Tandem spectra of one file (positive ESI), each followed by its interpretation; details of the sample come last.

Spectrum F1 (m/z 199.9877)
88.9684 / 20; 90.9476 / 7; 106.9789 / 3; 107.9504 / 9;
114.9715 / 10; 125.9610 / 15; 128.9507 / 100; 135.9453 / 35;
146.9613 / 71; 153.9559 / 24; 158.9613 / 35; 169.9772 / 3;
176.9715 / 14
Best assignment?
Likely inorganic or metal-containing ion. Retention 6.9 min.

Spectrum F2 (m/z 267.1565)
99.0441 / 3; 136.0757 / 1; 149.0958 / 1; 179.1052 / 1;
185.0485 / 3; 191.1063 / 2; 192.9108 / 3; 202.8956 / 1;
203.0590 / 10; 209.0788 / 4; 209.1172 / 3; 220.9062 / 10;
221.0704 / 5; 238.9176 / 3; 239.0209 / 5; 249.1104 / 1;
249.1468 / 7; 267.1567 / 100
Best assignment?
Ion formula C13H24NaO4+; adduct and structure open. A better scan would help confirm this. Retention 6.9 min.

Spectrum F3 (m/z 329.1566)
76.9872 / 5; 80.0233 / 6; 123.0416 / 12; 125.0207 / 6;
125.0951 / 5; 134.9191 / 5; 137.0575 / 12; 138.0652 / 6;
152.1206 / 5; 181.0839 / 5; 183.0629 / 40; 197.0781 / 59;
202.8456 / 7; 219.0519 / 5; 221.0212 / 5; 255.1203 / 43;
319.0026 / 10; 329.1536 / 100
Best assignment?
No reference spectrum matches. Candidate ion formulas, none certain: C14H26NaO7+ 0.24. Retention 6.9 min.

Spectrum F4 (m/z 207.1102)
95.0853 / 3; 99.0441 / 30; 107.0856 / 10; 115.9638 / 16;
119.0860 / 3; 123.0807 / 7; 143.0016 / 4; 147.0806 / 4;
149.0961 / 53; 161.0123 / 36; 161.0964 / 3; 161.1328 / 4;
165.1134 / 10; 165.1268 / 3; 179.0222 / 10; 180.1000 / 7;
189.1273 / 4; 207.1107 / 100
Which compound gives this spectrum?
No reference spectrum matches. Formula: undetermined. Precursor loses HCN to 180.1000. Fragments with one fitting formula: 123.0807 C8H11O+, 107.0856 C8H11+, 99.0441 C5H7O2+, 95.0853 C7H11+. Retention 6.9 min.

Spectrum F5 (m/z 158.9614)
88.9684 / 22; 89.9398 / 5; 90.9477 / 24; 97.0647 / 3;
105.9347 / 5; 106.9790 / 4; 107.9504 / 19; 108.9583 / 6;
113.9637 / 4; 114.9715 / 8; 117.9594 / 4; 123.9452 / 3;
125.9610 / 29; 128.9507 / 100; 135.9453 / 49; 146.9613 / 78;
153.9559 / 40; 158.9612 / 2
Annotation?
Likely inorganic or metal-containing ion. Retention 6.9 min.

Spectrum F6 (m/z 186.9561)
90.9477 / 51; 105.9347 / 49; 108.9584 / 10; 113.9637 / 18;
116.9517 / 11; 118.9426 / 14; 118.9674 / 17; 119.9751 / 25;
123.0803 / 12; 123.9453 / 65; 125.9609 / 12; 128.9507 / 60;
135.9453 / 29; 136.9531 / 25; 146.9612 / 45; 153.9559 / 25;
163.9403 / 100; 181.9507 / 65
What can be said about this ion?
Likely inorganic or metal-containing ion. Retention 7.0 min.

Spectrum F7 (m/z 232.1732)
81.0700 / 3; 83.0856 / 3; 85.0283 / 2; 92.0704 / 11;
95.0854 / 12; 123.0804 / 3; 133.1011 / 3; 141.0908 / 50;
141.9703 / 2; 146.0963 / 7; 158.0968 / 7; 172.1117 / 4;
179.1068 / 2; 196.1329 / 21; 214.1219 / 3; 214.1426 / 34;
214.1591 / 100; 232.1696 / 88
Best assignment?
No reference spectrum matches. Formula: undetermined. Retention 7.0 min.

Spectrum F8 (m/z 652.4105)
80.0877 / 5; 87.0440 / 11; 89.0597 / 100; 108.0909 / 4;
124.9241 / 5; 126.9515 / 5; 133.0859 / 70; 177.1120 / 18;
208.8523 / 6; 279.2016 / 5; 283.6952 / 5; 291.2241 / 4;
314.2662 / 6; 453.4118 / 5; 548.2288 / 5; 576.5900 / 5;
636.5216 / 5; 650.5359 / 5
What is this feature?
[M+NH4]+ of C28H58O15; best candidate, uncertain: HO-PEG14-OH, OCCOCCOCCOCCOCCOCCOCCOCCOCCOCCOCCOCCOCCOCCO. Likely class: Organooxygen compounds. A better scan would help confirm this. Retention 7.0 min.
Peak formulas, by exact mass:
  177.1120 = C8H17O4+
  133.0859 = C6H13O3+
  89.0597 = C4H9O2+
  87.0440 = C4H7O2+
Possible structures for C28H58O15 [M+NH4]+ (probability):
  0.58 HO-PEG14-OH, OCCOCCOCCOCCOCCOCCOCCOCCOCCOCCOCCOCCOCCOCCO
  0.42 something else

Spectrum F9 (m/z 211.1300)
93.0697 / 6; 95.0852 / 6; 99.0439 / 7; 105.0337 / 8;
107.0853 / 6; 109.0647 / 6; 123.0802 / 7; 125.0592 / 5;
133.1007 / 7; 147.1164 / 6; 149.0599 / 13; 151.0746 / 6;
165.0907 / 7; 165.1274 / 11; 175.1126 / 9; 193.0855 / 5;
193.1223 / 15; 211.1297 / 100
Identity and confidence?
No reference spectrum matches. Formula: undetermined. Retention 7.0 min.

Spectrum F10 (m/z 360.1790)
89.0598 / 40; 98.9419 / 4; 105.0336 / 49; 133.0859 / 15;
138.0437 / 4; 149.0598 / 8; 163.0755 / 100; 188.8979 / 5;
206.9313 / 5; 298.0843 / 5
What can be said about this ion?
[M+NH4]+ of C20H22O5; best candidate, uncertain: Di(propylene glycol) dibenzoate, CC(COCC(C)OC(=O)c1ccccc1)OC(=O)c1ccccc1. A better scan would help confirm this. Retention 7.1 min.
Peak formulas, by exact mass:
  163.0755 = C10H11O2+
  149.0598 = C9H9O2+
  105.0336 = C7H5O+
Possible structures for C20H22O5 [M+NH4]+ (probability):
  0.61 Di(propylene glycol) dibenzoate, CC(COCC(C)OC(=O)c1ccccc1)OC(=O)c1ccccc1
  0.10 3-(3-benzoyloxypropoxy)propyl benzoate, O=C(OCCCOCCCOC(=O)c1ccccc1)c1ccccc1
  0.09 2-(2-benzoyloxypropoxy)propyl benzoate, CC(COC(=O)c1ccccc1)OCC(C)OC(=O)c1ccccc1
  0.04 2-(1-benzoyloxypropan-2-yloxy)propyl benzoate, CC(COC(=O)c1ccccc1)OC(C)COC(=O)c1ccccc1
  0.16 something else

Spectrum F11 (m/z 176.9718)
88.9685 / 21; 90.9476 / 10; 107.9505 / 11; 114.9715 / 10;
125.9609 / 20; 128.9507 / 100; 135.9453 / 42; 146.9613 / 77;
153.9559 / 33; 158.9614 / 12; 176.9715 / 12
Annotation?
Likely inorganic or metal-containing ion. Retention 7.1 min.

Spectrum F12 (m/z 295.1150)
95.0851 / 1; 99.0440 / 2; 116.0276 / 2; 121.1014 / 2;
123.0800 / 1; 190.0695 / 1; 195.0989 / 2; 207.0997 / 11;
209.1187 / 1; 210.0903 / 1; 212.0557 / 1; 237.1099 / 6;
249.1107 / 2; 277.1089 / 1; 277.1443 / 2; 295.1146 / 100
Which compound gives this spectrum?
Tentative composition C13H20NaO6+. Another ion of the same compound would help confirm this. Retention 7.1 min.
Peak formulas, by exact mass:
  295.1146 = C13H20NaO6+ precursor
  249.1107 = C12H18NaO4+ loss of CH2O2
  237.1099 = C11H18NaO4+ loss of C2H2O2
  207.0997 = C10H16NaO3+ loss of C3H4O3
  195.0989 = C9H16NaO3+
  123.0800 = C8H11O+
  121.1014 = C9H13+
  99.0440 = C5H7O2+
  95.0851 = C7H11+

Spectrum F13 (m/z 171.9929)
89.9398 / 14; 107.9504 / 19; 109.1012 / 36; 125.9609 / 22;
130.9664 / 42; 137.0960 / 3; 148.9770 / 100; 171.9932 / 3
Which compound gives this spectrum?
Likely inorganic or metal-containing ion. Retention 7.1 min.

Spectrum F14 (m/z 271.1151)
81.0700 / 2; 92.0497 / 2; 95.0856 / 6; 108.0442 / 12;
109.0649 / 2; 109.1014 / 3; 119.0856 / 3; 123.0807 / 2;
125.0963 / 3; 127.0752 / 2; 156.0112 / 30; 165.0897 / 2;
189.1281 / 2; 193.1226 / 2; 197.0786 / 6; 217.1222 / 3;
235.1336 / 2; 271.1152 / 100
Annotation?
Tentative composition C11H20NaO6+. The call may need more than this one scan. Retention 7.1 min.

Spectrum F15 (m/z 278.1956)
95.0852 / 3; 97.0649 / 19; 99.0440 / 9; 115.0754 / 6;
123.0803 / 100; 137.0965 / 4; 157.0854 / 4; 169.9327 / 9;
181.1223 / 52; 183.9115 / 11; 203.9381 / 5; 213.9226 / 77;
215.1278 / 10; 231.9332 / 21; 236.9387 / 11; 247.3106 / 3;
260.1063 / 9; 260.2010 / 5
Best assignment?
Ion C13H28NO5+, likely [M+NH4]+ of C13H24O5; structure open. Another ion of the same compound would help confirm this. Retention 7.2 min.
Peak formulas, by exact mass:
  215.1278 = C11H19O4+ loss of C2H9NO
  181.1223 = C11H17O2+ loss of C2H11NO3
  123.0803 = C8H11O+
  115.0754 = C6H11O2+
  99.0440 = C5H7O2+
  97.0649 = C6H9O+

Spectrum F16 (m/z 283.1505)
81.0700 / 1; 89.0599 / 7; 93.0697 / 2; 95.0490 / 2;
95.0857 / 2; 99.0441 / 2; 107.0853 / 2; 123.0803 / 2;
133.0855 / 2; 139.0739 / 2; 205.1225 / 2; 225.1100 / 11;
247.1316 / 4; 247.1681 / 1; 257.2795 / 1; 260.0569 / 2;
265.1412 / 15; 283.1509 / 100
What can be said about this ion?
Ion C13H24NaO5+, likely [M+Na]+ of C13H24O5; structure open. Retention 7.2 min.
Peak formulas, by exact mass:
  283.1509 = C13H24NaO5+ precursor
  265.1412 = C13H22NaO4+ loss of H2O
  225.1100 = C10H18NaO4+ loss of C3H6O
  205.1225 = C13H17O2+ loss of H7NaO3
  139.0739 = C6H12NaO2+
  133.0855 = C6H13O3+
  123.0803 = C8H11O+
  107.0853 = C8H11+
  99.0441 = C5H7O2+
  95.0857 = C7H11+
  95.0490 = C6H7O+
  93.0697 = C7H9+
  89.0599 = C4H9O2+
  81.0700 = C6H9+

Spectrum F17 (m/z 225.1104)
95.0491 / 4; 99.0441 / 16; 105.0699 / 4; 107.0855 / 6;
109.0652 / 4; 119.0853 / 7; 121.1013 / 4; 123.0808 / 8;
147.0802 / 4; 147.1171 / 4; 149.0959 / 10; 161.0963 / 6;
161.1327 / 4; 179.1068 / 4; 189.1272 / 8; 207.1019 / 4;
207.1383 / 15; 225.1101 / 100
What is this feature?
Tentative composition C10H18NaO4+. The call may need more than this one scan. Retention 7.2 min.
Peak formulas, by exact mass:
  225.1101 = C10H18NaO4+ precursor
  149.0959 = C10H13O+ loss of H5NaO3
  147.0802 = C10H11O+ loss of H7NaO3
  123.0808 = C8H11O+
  121.1013 = C9H13+
  119.0853 = C9H11+
  109.0652 = C7H9O+
  107.0855 = C8H11+
  105.0699 = C8H9+
  99.0441 = C5H7O2+
  95.0491 = C6H7O+

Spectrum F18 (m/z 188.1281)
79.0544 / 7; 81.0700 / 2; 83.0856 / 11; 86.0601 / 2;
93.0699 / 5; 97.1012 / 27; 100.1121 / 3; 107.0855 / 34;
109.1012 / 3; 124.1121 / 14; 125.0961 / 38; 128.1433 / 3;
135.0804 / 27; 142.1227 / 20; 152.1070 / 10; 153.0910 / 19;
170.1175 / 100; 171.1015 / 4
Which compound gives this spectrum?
[M+H]+ of C9H17NO3; best candidate, uncertain: 9-amino-9-oxononanoic acid, NC(=O)CCCCCCCC(=O)O. Retention 7.2 min.
Peak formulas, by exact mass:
  170.1175 = C9H16NO2+ loss of H2O
  153.0910 = C9H13O2+ loss of H2O + NH3
  152.1070 = C9H14NO+ loss of 2 H2O
  142.1227 = C8H16NO+ loss of CH2O2
  135.0804 = C9H11O+ loss of 2 H2O + NH3
  125.0961 = C8H13O+ loss of CH5NO2
  124.1121 = C8H14N+ loss of CH2O2 + H2O
  107.0855 = C8H11+ loss of CH7NO3
  97.1012 = C7H13+ loss of C2H5NO3
  93.0699 = C7H9+ loss of C2H9NO3
  83.0856 = C6H11+
  79.0544 = C6H7+
Possible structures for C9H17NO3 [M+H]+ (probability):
  0.53 9-amino-9-oxononanoic acid, NC(=O)CCCCCCCC(=O)O
  0.07 8-amino-7-oxononanoic acid, CC(N)C(=O)CCCCCC(=O)O
  0.05 8-amino-2-methyl-8-oxooctanoic acid, CC(CCCCCC(N)=O)C(=O)O
  0.35 something else

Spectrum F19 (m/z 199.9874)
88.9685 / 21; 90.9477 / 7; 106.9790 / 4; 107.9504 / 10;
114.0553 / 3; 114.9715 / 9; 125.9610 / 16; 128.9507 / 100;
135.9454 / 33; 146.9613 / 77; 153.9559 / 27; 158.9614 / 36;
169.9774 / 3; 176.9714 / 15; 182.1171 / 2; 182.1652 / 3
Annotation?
Likely inorganic or metal-containing ion. Retention 7.2 min.

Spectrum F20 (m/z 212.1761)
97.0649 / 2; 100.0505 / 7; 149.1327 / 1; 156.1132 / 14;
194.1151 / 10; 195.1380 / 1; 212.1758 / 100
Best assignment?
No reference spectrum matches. Formula: undetermined. Precursor loses C4H8 to 156.1132. Fragments with one fitting formula: 156.1132 C7H14N3O+, 100.0505 C3H6N3O+, 97.0649 C6H9O+. Retention 7.3 min.

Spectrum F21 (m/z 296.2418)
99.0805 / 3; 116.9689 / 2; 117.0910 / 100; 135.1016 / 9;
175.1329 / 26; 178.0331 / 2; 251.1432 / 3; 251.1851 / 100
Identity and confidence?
[M+NH4]+ of C14H30O5; best candidate, uncertain: CCOCC(C)OCC(C)OCC(C)OCC(C)O. A better scan would help confirm this. Retention 7.3 min.
Peak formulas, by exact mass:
  251.1851 = C12H27O5+ loss of C2H7N
  135.1016 = C6H15O3+
  117.0910 = C6H13O2+
Possible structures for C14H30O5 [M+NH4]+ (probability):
  0.52 CCOCC(C)OCC(C)OCC(C)OCC(C)O
  0.04 2-[2-[2-(2-ethoxypropoxy)propoxy]propoxy]propan-1-ol, CCOC(C)COC(C)COC(C)COC(C)CO
  0.44 something else

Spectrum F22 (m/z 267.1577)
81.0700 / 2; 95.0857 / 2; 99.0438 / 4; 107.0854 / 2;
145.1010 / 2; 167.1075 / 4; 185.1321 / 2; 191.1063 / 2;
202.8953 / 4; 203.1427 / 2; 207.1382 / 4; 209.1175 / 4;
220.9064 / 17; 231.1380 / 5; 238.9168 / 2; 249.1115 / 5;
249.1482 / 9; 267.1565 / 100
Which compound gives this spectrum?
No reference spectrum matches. Formula: undetermined. Precursor loses H2O to 249.1482, CH2O2 + H2O to 203.1427. Fragments with one fitting formula: 145.1010 C11H13+, 107.0854 C8H11+, 95.0857 C7H11+, 81.0700 C6H9+. Retention 7.3 min.

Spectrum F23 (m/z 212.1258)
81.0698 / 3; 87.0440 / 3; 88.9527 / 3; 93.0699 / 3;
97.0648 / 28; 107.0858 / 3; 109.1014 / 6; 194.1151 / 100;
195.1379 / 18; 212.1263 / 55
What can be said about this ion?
Tentative composition C9H19NNaO3+. A better scan would help confirm this. Retention 7.3 min.
Peak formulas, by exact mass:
  212.1263 = C9H19NNaO3+ precursor
  194.1151 = C9H17NNaO2+ loss of H2O
  109.1014 = C8H13+
  97.0648 = C6H9O+

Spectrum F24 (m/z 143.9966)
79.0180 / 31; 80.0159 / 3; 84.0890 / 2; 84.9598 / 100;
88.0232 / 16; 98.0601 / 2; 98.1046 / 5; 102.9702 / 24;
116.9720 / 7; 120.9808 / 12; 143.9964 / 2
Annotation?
Reads as calcium adduct ion (CaC3H6NO3+). Retention 7.3 min.

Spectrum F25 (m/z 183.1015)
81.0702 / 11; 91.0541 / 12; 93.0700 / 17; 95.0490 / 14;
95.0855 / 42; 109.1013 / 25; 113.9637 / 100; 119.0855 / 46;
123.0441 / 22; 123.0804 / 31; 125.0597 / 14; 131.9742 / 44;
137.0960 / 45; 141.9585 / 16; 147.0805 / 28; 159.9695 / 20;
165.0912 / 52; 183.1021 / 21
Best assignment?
Ion formula C10H15O3+; adduct and structure open. Retention 7.4 min.
Peak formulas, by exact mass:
  183.1021 = C10H15O3+ precursor
  165.0912 = C10H13O2+ loss of H2O
  147.0805 = C10H11O+ loss of 2 H2O
  137.0960 = C9H13O+ loss of CH2O2
  125.0597 = C7H9O2+ loss of C3H6O
  123.0804 = C8H11O+ loss of C2H4O2
  123.0441 = C7H7O2+ loss of C3H8O
  119.0855 = C9H11+ loss of CH2O2 + H2O
  109.1013 = C8H13+ loss of C2H2O3
  95.0855 = C7H11+ loss of C3H4O3
  95.0490 = C6H7O+ loss of C4H8O2
  93.0700 = C7H9+ loss of C3H6O3
  91.0541 = C7H7+ loss of C3H8O3
  81.0702 = C6H9+
